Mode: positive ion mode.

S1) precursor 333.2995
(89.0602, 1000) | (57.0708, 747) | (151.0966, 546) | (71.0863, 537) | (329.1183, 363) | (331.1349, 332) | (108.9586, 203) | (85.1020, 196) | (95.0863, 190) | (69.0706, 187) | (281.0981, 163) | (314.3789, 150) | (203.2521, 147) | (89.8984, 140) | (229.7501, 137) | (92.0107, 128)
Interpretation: Tentatively 2-[2-(2-tridecoxyethoxy)ethoxy]ethanol, CCCCCCCCCCCCCOCCOCCOCCO or a related isomer (C19H40O4, [M+H]+). Class: Organooxygen compounds. Estimated probability 0.58. Retention 2372 s.
Ranked candidates for C19H40O4 [M+H]+: 2-[2-(2-tridecoxyethoxy)ethoxy]ethanol, CCCCCCCCCCCCCOCCOCCOCCO: 58%; 2-[2-[2-(11-methyldodecoxy)ethoxy]ethoxy]ethanol, CC(C)CCCCCCCCCCOCCOCCOCCO: 4%; something else: 38%
Peaks: 151.0966 C6H15O4+ (loss of C13H26); 95.0863 C7H11+; 85.1020 C6H13+; 71.0863 C5H11+; 69.0706 C5H9+; 57.0708 C4H9+

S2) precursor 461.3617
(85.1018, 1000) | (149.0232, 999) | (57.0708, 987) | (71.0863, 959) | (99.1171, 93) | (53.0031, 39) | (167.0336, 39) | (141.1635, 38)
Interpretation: Tentatively CC(C)CCCCCCCCOC(=O)c1ccccc1C(=O)OCCCCCCCC(C)C or a related isomer (C29H48O4, [M+H]+). Estimated probability 0.51. Retention 2396 s.
Ranked candidates for C29H48O4 [M+H]+: CC(C)CCCCCCCCOC(=O)c1ccccc1C(=O)OCCCCCCCC(C)C: 16%; 1-O-decyl 2-O-undecyl benzene-1,2-dicarboxylate, CCCCCCCCCCCOC(=O)c1ccccc1C(=O)OCCCCCCCCCC: 8%; CC(C)CCCCCCCCCCOC(=O)c1ccccc1C(=O)OCCCCCC(C)C: 5%; 1-O-decyl 2-O-(9-methyldecyl) benzene-1,2-dicarboxylate, CCCCCCCCCCOC(=O)c1ccccc1C(=O)OCCCCCCCCC(C)C: 4%; 2-O-(8-methylnonyl) 1-O-undecyl benzene-1,2-dicarboxylate, CCCCCCCCCCCOC(=O)c1ccccc1C(=O)OCCCCCCCC(C)C: 3%; something else: 64%
Peaks: 149.0232 C8H5O3+; 99.1171 C7H15+; 85.1018 C6H13+; 71.0863 C5H11+; 57.0708 C4H9+

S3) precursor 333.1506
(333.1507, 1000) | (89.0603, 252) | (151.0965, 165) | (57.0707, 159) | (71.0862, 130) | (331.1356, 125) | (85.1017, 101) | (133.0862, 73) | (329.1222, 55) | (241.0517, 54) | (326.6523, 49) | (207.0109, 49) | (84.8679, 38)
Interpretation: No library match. No formula scored well. Fragments with one fitting formula: 133.0862 C6H13O3+, 89.0603 C4H9O2+, 85.1017 C6H13+, 71.0862 C5H11+. Often a marker: 133.0862 (polyethylene glycol unit), 89.0603 (polyethylene glycol unit); isomers are possible. Retention 2384 s.

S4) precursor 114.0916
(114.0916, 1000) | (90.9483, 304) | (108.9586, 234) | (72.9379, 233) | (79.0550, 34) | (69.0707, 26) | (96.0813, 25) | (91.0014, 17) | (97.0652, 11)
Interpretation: Ion formula probably C6H12NO+. Retention 2360 s.

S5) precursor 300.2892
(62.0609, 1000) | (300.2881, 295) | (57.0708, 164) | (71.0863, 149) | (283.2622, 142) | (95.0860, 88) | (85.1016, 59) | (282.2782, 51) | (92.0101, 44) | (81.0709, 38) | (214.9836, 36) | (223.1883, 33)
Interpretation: Likely Palmitoylethanolamide, CCCCCCCCCCCCCCCC(=O)NCCO or a close isomer (C18H37NO2, [M+H]+). Class: Organonitrogen compounds. Estimated probability 0.87. Retention 2375 s.
Ranked candidates for C18H37NO2 [M+H]+: Palmitoylethanolamide, CCCCCCCCCCCCCCCC(=O)NCCO: 87%; something else: 13%
Peaks: 300.2881 C18H38NO2+ precursor; 95.0860 C7H11+; 85.1016 C6H13+; 71.0863 C5H11+; 62.0609 C2H8NO+; 57.0708 C4H9+

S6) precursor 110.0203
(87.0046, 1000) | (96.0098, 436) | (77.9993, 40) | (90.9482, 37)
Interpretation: Likely magnesium adduct ion: MgC2H4N3O+. Estimated probability 0.92. Retention 2355 s.

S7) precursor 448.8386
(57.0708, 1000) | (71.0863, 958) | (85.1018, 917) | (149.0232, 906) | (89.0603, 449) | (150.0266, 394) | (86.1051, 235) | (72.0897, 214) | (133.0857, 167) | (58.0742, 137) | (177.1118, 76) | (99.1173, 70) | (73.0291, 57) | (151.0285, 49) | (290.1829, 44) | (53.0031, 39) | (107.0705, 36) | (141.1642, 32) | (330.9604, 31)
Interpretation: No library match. No formula scored well. Fragments with one fitting formula: 99.1173 C7H15+, 89.0603 C4H9O2+, 85.1018 C6H13+, 73.0291 C3H5O2+. Often a marker: 89.0603 (polyethylene glycol unit); isomers are possible. Retention 2369 s.

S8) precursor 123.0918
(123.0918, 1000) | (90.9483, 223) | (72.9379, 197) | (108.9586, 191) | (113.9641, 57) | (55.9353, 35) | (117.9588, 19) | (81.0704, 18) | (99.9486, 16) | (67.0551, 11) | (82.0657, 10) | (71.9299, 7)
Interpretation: Reads as inorganic or metal-containing ion. This scan alone may not settle the call. Estimated probability 0.78. Retention 2356 s.

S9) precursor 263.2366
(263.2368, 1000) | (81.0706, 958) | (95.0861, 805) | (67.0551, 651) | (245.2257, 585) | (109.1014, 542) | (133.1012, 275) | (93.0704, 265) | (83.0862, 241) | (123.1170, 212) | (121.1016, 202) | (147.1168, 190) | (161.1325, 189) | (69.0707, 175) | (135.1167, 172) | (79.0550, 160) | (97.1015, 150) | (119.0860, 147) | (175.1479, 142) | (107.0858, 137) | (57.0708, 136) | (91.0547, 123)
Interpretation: The ion is C18H31O+. Estimated probability 1.00. Retention 2382 s.
Peaks: 263.2368 C18H31O+ precursor; 175.1479 C13H19+ (loss of C5H12O); 161.1325 C12H17+ (loss of C6H14O); 147.1168 C11H15+ (loss of C7H16O); 135.1167 C10H15+ (loss of C8H16O); 133.1012 C10H13+ (loss of C8H18O); 123.1170 C9H15+ (loss of C9H16O); 121.1016 C9H13+ (loss of C9H18O); 119.0860 C9H11+ (loss of C9H20O); 109.1014 C8H13+ (loss of C10H18O); 107.0858 C8H11+ (loss of C10H20O); 97.1015 C7H13+ (loss of C11H18O); 95.0861 C7H11+ (loss of C11H20O); 93.0704 C7H9+ (loss of C11H22O); 91.0547 C7H7+ (loss of C11H24O); 83.0862 C6H11+ (loss of C12H20O); 81.0706 C6H9+ (loss of C12H22O); 79.0550 C6H7+ (loss of C12H24O); 69.0707 C5H9+ (loss of C13H22O); 67.0551 C5H7+ (loss of C13H24O); 57.0708 C4H9+

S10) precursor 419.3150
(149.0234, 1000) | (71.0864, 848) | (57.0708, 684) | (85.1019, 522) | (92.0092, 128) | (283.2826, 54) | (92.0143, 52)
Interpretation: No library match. No formula scored well. Fragments with one fitting formula: 149.0234 C8H5O3+, 85.1019 C6H13+. Often a marker: 149.0234 (phthalate); isomers are possible. Retention 2377 s.

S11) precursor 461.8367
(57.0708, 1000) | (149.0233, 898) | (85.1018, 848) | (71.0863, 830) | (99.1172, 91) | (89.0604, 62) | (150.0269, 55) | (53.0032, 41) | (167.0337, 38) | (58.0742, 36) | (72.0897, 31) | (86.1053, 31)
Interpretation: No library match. No formula scored well. Fragments with one fitting formula: 149.0233 C8H5O3+, 99.1172 C7H15+, 89.0604 C4H9O2+, 85.1018 C6H13+. Often a marker: 149.0233 (phthalate); isomers are possible. Retention 2360 s.

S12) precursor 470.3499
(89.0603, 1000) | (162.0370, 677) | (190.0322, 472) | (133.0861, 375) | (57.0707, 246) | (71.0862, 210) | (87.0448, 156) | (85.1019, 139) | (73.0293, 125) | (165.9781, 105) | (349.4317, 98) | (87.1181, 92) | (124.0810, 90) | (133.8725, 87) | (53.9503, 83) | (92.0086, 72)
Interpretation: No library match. No formula scored well. Fragments with one fitting formula: 133.0861 C6H13O3+, 89.0603 C4H9O2+, 87.0448 C4H7O2+, 85.1019 C6H13+, 71.0862 C5H11+. Often a marker: 133.0861 (polyethylene glycol unit), 89.0603 (polyethylene glycol unit); isomers are possible. Retention 2359 s.

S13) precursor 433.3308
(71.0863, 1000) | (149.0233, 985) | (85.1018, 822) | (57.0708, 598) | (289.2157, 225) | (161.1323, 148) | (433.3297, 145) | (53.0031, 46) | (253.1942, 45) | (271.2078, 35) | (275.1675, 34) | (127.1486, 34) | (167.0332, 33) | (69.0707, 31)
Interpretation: C27H45O4+; most likely C27H44O4 as [M+H]+. No structure assigned. Estimated probability 0.90. Retention 2379 s.
Ranked candidates for C27H44O4 [M+H]+: CC(C)CCCCCCCOC(=O)c1ccccc1C(=O)OCCCCCCC(C)C: 14%; 2-O-decyl 1-O-nonyl benzene-1,2-dicarboxylate, CCCCCCCCCCOC(=O)c1ccccc1C(=O)OCCCCCCCCC: 9%; something else: 77%
Peaks: 433.3297 C27H45O4+ precursor; 161.1323 C12H17+; 149.0233 C8H5O3+; 85.1018 C6H13+; 71.0863 C5H11+; 57.0708 C4H9+; 53.0031 C3HO+

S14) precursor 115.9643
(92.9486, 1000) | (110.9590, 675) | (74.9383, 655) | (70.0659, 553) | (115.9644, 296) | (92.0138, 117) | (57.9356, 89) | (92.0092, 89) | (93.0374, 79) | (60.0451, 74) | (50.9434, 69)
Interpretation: Reads as inorganic or metal-containing ion. Estimated probability 0.80. Retention 2366 s.

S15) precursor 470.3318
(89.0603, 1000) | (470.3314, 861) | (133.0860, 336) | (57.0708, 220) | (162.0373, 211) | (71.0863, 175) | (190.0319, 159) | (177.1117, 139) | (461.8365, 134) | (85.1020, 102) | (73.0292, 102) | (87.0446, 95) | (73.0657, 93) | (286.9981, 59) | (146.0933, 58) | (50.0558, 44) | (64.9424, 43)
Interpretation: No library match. No formula scored well. Fragments with one fitting formula: 146.0933 C5H12N3O2+, 133.0860 C6H13O3+, 89.0603 C4H9O2+, 87.0446 C4H7O2+, 85.1020 C6H13+. Often a marker: 133.0860 (polyethylene glycol unit), 89.0603 (polyethylene glycol unit); isomers are possible. Retention 2362 s.

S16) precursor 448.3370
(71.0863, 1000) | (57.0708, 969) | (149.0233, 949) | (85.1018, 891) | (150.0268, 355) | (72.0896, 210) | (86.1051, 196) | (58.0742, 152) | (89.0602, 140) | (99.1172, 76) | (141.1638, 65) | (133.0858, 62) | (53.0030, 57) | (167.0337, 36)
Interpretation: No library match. No formula scored well. Fragments with one fitting formula: 149.0233 C8H5O3+, 141.1638 C10H21+, 133.0858 C6H13O3+, 99.1172 C7H15+, 89.0602 C4H9O2+, 85.1018 C6H13+. Often a marker: 149.0233 (phthalate); isomers are possible. Retention 2367 s.

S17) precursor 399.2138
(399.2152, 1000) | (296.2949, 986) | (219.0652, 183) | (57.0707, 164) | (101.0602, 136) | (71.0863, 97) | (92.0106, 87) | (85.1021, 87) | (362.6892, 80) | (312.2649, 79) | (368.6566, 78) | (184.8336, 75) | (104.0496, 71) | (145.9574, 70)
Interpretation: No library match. No formula scored well. Fragments with one fitting formula: 104.0496 C7H6N+, 101.0602 C5H9O2+, 71.0863 C5H11+. Retention 2374 s.

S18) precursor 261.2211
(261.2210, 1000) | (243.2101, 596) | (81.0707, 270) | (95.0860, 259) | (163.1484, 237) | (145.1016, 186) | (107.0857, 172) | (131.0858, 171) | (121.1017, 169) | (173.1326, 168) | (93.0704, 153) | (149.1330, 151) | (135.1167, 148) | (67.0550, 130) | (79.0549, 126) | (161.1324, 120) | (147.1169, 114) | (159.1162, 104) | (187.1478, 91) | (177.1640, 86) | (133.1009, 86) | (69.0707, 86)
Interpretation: The ion is C18H29O+. Estimated probability 1.00. Retention 2372 s.
Peaks: 261.2210 C18H29O+ precursor; 187.1478 C14H19+ (loss of C4H10O); 177.1640 C13H21+ (loss of C5H8O); 173.1326 C13H17+ (loss of C5H12O); 163.1484 C12H19+ (loss of C6H10O); 161.1324 C12H17+ (loss of C6H12O); 149.1330 C11H17+ (loss of C7H12O); 147.1169 C11H15+ (loss of C7H14O); 145.1016 C11H13+ (loss of C7H16O); 135.1167 C10H15+ (loss of C8H14O); 133.1009 C10H13+ (loss of C8H16O); 131.0858 C10H11+ (loss of C8H18O); 121.1017 C9H13+ (loss of C9H16O); 107.0857 C8H11+ (loss of C10H18O); 95.0860 C7H11+ (loss of C11H18O); 93.0704 C7H9+ (loss of C11H20O); 81.0707 C6H9+ (loss of C12H20O); 79.0549 C6H7+ (loss of C12H22O); 69.0707 C5H9+ (loss of C13H20O); 67.0550 C5H7+ (loss of C13H22O)

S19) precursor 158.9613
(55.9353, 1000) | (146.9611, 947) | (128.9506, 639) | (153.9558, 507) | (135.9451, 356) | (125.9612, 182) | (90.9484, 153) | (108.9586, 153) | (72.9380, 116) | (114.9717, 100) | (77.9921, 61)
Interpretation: Reads as inorganic or metal-containing ion. Estimated probability 0.80. Retention 2356 s.

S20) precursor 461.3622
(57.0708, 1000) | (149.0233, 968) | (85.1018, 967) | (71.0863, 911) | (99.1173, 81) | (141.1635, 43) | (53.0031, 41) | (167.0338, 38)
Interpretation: Tentatively CC(C)CCCCCCCCOC(=O)c1ccccc1C(=O)OCCCCCCCC(C)C or a related isomer (C29H48O4, [M+H]+). Estimated probability 0.51. Retention 2362 s.
Ranked candidates for C29H48O4 [M+H]+: CC(C)CCCCCCCCOC(=O)c1ccccc1C(=O)OCCCCCCCC(C)C: 16%; 1-O-decyl 2-O-undecyl benzene-1,2-dicarboxylate, CCCCCCCCCCCOC(=O)c1ccccc1C(=O)OCCCCCCCCCC: 8%; CC(C)CCCCCCCCCCOC(=O)c1ccccc1C(=O)OCCCCCC(C)C: 5%; 1-O-decyl 2-O-(9-methyldecyl) benzene-1,2-dicarboxylate, CCCCCCCCCCOC(=O)c1ccccc1C(=O)OCCCCCCCCC(C)C: 4%; 2-O-(8-methylnonyl) 1-O-undecyl benzene-1,2-dicarboxylate, CCCCCCCCCCCOC(=O)c1ccccc1C(=O)OCCCCCCCC(C)C: 3%; something else: 64%
Peaks: 149.0233 C8H5O3+; 141.1635 C10H21+; 99.1173 C7H15+; 85.1018 C6H13+; 71.0863 C5H11+; 57.0708 C4H9+; 53.0031 C3HO+

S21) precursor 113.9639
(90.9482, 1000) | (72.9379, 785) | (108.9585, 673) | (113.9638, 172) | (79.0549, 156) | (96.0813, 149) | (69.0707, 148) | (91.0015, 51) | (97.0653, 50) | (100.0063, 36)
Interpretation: Likely iron adduct ion: FeC2H4NO+. Estimated probability 0.97. Retention 2378 s.

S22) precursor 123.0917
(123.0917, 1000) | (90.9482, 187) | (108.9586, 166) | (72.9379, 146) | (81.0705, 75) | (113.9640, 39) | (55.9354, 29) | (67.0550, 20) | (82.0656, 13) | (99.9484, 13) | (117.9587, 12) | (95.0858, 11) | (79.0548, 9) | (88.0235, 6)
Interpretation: Reads as inorganic or metal-containing ion. This scan alone may not settle the call. Estimated probability 0.78. Retention 2390 s.

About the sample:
Instrument: Q Exactive
Sample: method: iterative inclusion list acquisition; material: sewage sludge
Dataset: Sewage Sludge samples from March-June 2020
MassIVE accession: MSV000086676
